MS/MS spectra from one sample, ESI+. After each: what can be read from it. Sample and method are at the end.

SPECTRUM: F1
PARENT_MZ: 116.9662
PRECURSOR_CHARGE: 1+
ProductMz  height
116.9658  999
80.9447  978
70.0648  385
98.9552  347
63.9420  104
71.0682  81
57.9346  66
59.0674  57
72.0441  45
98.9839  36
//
Reads as inorganic or metal-containing ion. Estimated probability 0.80. It comes off at 1.6 min. Collision energy 35.

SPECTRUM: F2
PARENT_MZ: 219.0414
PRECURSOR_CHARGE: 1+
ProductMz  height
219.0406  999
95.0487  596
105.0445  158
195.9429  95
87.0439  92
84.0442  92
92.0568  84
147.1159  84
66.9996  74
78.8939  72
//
Small ions: 105.0445 C6H5N2+, 95.0487 C6H7O+, 87.0439 C4H7O2+, 84.0442 C4H6NO+. Often a marker: 84.0442 (glutamate or glutamine fragment); isomers are possible. It comes off at 1.6 min. Collision energy 35.

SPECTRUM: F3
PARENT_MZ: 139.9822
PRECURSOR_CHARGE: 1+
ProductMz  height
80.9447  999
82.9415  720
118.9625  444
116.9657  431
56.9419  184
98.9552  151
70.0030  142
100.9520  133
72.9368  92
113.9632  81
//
Reads as inorganic or metal-containing ion. Estimated probability 0.80. It comes off at 1.6 min. Collision energy 35.

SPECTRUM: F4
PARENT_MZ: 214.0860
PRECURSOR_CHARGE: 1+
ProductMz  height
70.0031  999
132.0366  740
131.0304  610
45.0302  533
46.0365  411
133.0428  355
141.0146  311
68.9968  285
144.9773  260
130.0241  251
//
Unknown. It comes off at 1.6 min. Collision energy 35.

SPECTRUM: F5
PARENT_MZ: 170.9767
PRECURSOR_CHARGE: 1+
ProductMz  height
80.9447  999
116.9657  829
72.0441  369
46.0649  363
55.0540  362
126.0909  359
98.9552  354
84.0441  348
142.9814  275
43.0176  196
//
Neutral losses: CO to 142.9814. It comes off at 1.6 min. Collision energy 35.

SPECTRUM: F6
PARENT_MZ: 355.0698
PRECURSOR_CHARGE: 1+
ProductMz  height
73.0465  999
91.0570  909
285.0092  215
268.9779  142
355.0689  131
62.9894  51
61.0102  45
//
Reads as siloxane background ion. Estimated probability 0.95. It comes off at 1.6 min. Collision energy 35.

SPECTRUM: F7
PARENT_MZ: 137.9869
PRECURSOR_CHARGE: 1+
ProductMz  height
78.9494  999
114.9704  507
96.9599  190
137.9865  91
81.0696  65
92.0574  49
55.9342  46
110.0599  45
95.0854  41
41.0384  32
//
Reads as inorganic or metal-containing ion. A better scan would help confirm this. Estimated probability 0.78. It comes off at 1.6 min. Collision energy 35.

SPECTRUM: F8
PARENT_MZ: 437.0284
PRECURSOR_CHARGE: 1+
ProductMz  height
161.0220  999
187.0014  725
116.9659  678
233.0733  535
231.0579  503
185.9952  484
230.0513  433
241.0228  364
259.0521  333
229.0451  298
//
No annotation. It comes off at 1.6 min. Collision energy 35.

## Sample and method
Source: Homo sapiens
Mass spectrometer: Thermo Orbitrap Fusion Lumos Tribrid
Time: day 28 after CAR T infusion
Treatment: CD19 CAR T cell therapy
Method: reversed-phase positive
Material: bone marrow serum
Clinical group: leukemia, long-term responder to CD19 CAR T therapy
Run details: sample source: Bone marrow serum
Study: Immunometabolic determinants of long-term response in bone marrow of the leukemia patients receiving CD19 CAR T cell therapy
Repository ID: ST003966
